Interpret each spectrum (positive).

{"Id": "F1", "SelectedIonMz": 440.3580, "Charge": "1+", "ms2": [[83.0866, 49, "C6H11+"], [85.1017, 274, "C6H13+"], [89.0602, 1000, "C4H9O2+"], [90.0644, 67], [90.9778, 20], [99.1180, 50, "C7H15+"], [109.1022, 24], [117.0921, 26], [123.0817, 64, "C8H11O+"], [133.0860, 538, "C6H13O3+"], [134.0905, 24], [140.0697, 64], [141.1654, 61], [177.1121, 159, "C8H17O4+"], [185.1923, 46], [195.1238, 23], [195.1408, 61], [229.2194, 80], [273.2462, 21], [283.1742, 137], [315.1949, 28], [423.3307, 292], [424.3420, 81]]}
Annotation: Ion C22H50NO7+, likely [M+NH4]+ of C22H46O7; structure open. Likely class: Organooxygen compounds. A better scan would help confirm this. Observed at 315 s.
Structure candidates for C22H46O7 [M+NH4]+, most likely first: CCCCCCCCCCOCCOCCOCCOCCOCCOCCO 0.39 | other 0.61

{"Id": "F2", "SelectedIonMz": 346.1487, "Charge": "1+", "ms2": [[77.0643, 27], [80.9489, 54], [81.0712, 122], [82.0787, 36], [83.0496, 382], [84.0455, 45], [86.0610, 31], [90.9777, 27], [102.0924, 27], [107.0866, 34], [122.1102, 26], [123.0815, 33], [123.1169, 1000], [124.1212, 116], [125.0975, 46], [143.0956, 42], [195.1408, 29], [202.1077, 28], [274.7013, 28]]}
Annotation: Tentative formulas, best first: C15H24NO8+ 0.12. Fragments with one fitting formula: 123.1169 C9H15+, 83.0496 C5H7O+. Observed at 264 s.

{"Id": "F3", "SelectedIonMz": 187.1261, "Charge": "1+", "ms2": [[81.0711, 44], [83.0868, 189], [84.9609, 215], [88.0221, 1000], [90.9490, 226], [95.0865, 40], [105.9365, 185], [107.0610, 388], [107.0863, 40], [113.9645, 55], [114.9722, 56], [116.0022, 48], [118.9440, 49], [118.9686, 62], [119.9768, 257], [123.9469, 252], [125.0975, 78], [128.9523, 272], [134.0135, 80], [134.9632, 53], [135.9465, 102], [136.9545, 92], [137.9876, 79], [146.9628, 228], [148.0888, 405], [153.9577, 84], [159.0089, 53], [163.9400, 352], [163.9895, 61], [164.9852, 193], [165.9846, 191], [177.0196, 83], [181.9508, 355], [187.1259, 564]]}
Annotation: Tentative composition C9H19N2S+. Much of the strong signal is not assigned to this ion. Observed at 251 s.

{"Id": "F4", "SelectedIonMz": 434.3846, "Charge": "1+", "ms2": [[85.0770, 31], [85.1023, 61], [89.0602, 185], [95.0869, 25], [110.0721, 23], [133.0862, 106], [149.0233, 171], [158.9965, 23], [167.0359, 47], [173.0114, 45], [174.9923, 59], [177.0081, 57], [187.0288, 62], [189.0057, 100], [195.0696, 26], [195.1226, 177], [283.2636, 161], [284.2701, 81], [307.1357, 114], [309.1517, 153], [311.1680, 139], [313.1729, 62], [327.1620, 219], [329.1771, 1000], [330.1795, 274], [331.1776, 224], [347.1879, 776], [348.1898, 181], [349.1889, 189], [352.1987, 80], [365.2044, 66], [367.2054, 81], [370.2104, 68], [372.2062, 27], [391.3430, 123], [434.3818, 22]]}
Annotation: Fragments with one fitting formula: 149.0233 C8H5O3+, 133.0862 C6H13O3+, 89.0602 C4H9O2+. Observed at 352 s.

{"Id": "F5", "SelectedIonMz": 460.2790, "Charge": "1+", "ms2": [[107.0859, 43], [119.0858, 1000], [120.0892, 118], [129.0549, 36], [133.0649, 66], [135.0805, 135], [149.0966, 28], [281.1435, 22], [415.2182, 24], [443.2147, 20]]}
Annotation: Fragments with one fitting formula: 135.0805 C9H11O+, 119.0858 C9H11+. Observed at 309 s.

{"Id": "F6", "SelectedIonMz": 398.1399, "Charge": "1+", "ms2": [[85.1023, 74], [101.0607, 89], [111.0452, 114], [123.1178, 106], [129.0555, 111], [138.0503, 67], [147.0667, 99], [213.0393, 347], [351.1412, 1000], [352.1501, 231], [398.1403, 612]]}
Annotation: Fragments with one fitting formula: 147.0667 C7H7N4+, 129.0555 C6H9O3+. Observed at 262 s.

{"Id": "F7", "SelectedIonMz": 275.2366, "Charge": "1+", "ms2": [[81.0709, 29, "C6H9+"], [93.0710, 24, "C7H9+"], [95.0615, 18], [95.0870, 106], [107.0868, 17, "C8H11+"], [109.0770, 26], [109.1027, 60], [110.0720, 36], [111.0818, 89], [111.0931, 23], [112.0885, 28], [121.1022, 20, "C9H13+"], [122.0724, 18], [123.0807, 311, "C8H11O+"], [123.1177, 44, "C9H15+"], [124.0869, 26], [133.1026, 24], [136.0887, 20], [137.0977, 25], [138.1035, 18], [148.0880, 23], [149.0840, 24], [149.1330, 40, "C11H17+"], [151.0987, 29], [151.1128, 19, "C10H15O+"], [163.0985, 20], [165.1279, 125, "C11H17O+"], [166.1333, 18], [175.1499, 20], [179.1453, 19], [190.1110, 21], [231.1383, 29], [235.1711, 21], [257.2302, 65], [258.2321, 19], [275.2367, 1000, "C19H31O+ precursor"]]}
Annotation: Ion C19H31O+, likely [M+H]+ of C19H30O; structure open. A better scan would help confirm this. Observed at 353 s.
Structure candidates for C19H30O [M+H]+, most likely first: CC1(C)CCCC2(C)C1CCC1CC3CC12CCC3=O 0.09 | CC1=CC(=O)C2CCC3C(C)(C)CCCC3(C)C2CC1 0.03 | other 0.88

{"Id": "F8", "SelectedIonMz": 262.1795, "Charge": "1+", "ms2": [[81.0460, 25], [81.0709, 35, "C6H9+"], [83.0614, 34], [84.0566, 27], [85.0774, 41], [95.0616, 54], [97.0775, 24], [98.0728, 41], [109.0768, 43], [110.0729, 115], [111.0932, 135], [112.0875, 207], [121.0773, 35], [122.0720, 41], [123.0934, 41], [124.0883, 96], [134.0727, 37, "C9H10O+•"], [135.0678, 32, "C8H9NO+•"], [136.0885, 134, "C9H12O+•"], [137.0832, 52, "C8H11NO+•"], [138.1041, 45], [148.0882, 59, "C10H12O+•"], [150.1040, 31, "C10H14O+•"], [151.0996, 111, "C9H13NO+•"], [153.1154, 32], [163.0989, 91, "C10H13NO+•"], [164.1180, 25], [175.0996, 88, "C11H13NO+•"], [176.0946, 30], [189.0927, 34], [203.1304, 25, "C13H17NO+•"], [204.1263, 46], [216.1288, 32], [218.1419, 29], [245.1549, 40, "C16H21O2+"], [262.1805, 1000, "C16H24NO2+ precursor"]]}
Annotation: Tentative composition C16H24NO2+. Observed at 444 s.

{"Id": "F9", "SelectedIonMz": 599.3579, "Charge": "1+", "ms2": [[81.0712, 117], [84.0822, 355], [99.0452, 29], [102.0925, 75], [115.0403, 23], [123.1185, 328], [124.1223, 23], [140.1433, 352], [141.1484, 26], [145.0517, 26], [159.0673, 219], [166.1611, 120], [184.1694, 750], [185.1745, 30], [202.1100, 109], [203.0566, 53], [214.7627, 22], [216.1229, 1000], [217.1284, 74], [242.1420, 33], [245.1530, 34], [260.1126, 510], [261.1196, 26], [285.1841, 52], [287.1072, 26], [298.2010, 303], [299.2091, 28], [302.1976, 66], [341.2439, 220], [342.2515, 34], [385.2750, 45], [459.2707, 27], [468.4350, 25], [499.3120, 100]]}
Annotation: Fragments with one fitting formula: 159.0673 C8H7N4+, 140.1433 C9H18N+. Observed at 125 s.

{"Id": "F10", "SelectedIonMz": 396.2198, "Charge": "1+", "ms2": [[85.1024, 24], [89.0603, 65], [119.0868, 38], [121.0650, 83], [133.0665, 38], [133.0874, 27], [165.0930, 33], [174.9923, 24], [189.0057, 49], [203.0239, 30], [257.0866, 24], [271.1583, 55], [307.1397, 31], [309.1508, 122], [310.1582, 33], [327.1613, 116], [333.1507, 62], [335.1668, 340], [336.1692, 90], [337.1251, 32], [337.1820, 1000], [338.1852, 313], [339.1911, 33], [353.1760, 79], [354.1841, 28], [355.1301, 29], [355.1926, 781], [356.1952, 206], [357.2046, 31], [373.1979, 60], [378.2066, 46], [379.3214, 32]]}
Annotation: Fragments with one fitting formula: 121.0650 C8H9O+, 89.0603 C4H9O2+. Observed at 328 s.

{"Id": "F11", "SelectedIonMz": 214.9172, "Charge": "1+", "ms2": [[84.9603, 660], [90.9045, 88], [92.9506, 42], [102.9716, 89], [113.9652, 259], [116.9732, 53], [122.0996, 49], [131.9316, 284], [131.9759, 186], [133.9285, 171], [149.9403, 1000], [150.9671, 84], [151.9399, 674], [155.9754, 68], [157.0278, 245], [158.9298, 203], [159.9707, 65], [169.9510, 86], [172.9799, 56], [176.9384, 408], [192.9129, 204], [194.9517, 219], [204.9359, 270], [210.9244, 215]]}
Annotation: Reads as inorganic or metal-containing ion. Observed at 477 s.

{"Id": "F12", "SelectedIonMz": 352.3062, "Charge": "1+", "ms2": [[80.9491, 44], [81.0710, 30], [83.0868, 86], [85.1018, 203, "C6H13+"], [89.0603, 1000], [90.0642, 31], [90.9778, 29], [93.0378, 31], [95.0169, 46], [95.0865, 47, "C7H11+"], [97.1024, 36], [107.0714, 80, "C4H11O3+"], [107.0869, 30], [109.1028, 93], [111.1187, 30], [117.0742, 27], [121.1023, 37], [123.0816, 28], [123.1182, 85], [124.0882, 87], [124.1131, 43], [131.0890, 31], [133.0860, 396], [138.0494, 149], [151.0978, 42, "C6H15O4+"], [177.1146, 106], [195.1223, 302, "C8H19O5+"], [229.2176, 51], [230.1400, 319], [245.1933, 34], [263.2032, 48], [289.3362, 27], [311.2020, 85], [331.3062, 43], [335.2785, 513], [336.2860, 71]]}
Annotation: Tentative composition C18H42NO5+. This ion alone may not settle the call. Observed at 317 s.

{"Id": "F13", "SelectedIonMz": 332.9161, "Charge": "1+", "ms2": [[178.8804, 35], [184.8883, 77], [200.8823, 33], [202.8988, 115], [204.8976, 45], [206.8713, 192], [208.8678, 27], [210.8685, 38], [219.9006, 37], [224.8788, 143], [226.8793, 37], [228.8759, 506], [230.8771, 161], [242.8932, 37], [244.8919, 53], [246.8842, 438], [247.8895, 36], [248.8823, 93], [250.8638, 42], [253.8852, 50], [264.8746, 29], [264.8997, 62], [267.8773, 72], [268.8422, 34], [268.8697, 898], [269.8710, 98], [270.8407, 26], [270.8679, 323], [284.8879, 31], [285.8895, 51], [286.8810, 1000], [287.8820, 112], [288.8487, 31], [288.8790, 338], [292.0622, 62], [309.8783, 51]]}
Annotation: Reads as inorganic or metal-containing ion. Observed at 470 s.

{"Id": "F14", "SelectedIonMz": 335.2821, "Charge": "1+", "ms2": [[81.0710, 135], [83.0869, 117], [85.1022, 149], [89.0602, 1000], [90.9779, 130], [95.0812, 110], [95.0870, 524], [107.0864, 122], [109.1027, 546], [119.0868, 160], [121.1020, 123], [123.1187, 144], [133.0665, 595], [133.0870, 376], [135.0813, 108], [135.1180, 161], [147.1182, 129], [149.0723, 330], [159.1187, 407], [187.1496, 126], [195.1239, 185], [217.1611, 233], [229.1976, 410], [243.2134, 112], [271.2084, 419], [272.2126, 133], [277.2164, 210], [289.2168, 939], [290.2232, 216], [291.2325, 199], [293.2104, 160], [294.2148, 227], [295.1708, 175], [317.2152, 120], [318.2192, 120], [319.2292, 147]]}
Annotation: Fragments with one fitting formula: 135.0813 C9H11O+, 121.1020 C9H13+, 107.0864 C8H11+, 89.0602 C4H9O2+. Observed at 318 s.

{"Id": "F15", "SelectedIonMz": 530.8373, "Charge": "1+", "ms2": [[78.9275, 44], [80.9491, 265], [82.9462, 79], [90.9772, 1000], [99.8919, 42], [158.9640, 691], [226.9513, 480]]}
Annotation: Probably not a sample metabolite as such: salt cluster ion, C5H9O12Cl2Na7K+. Observed at 466 s.

{"Id": "F16", "SelectedIonMz": 196.1560, "Charge": "1+", "ms2": [[83.0609, 167, "C4H7N2+"], [85.0291, 126], [85.0766, 314, "C4H9N2+"], [87.0565, 98], [95.0617, 104], [97.0774, 208], [98.0729, 96], [101.0725, 92], [109.0764, 158, "C6H9N2+"], [110.0716, 1000, "C5H8N3+"], [111.0920, 458, "C6H11N2+"], [112.0873, 559, "C5H10N3+"], [113.0827, 304, "C4H9N4+"], [113.1077, 199, "C6H13N2+"], [113.9640, 603], [114.1028, 183, "C5H12N3+"], [124.0872, 153, "C6H10N3+"], [125.0837, 92], [126.0678, 106], [126.1041, 103], [131.9743, 495], [136.0885, 118], [137.0822, 376, "C6H9N4+"], [137.1089, 133], [138.0677, 99], [138.1024, 468, "C7H12N3+"], [149.9867, 106], [151.0978, 892, "C7H11N4+"], [152.1200, 102], [153.1156, 165], [155.0694, 105], [155.0927, 412], [155.1287, 143, "C7H15N4+"], [179.0928, 575], [179.1289, 263, "C9H15N4+"], [196.1560, 351, "C9H18N5+ precursor"]]}
Annotation: Tentative composition C9H18N5+. Observed at 369 s.

{"Id": "F17", "SelectedIonMz": 460.2692, "Charge": "1+", "ms2": [[119.0857, 532, "C9H11+"], [120.0903, 60], [135.0804, 185, "C9H11O+"], [335.1729, 83], [337.1813, 181], [339.1977, 157, "C22H27O3+"], [355.2007, 137, "C18H29NO6+•"], [356.2201, 27], [357.1665, 40], [357.2083, 1000, "C22H29O4+"], [375.2191, 490, "C22H31O5+"], [380.2309, 50], [393.2367, 28], [398.2382, 21]]}
Annotation: Tentative composition C26H38NO6+. A better scan would help confirm this. Observed at 362 s.

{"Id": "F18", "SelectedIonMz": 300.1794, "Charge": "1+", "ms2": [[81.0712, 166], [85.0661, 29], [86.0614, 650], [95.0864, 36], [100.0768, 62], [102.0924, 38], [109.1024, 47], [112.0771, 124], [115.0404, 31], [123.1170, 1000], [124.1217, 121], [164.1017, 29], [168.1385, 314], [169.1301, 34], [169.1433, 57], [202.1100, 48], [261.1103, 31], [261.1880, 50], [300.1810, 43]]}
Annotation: Losses from the precursor: C5H8O4 to 168.1385. Fragments with one fitting formula: 168.1385 C10H18NO+, 123.1170 C9H15+. Observed at 218 s.

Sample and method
Sample origin: Homo sapiens
Instrument: Q Exactive
Preparation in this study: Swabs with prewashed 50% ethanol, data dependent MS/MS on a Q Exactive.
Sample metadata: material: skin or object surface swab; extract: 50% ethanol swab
Study: MS Group 4 Person 4.1 through 4.4
Repository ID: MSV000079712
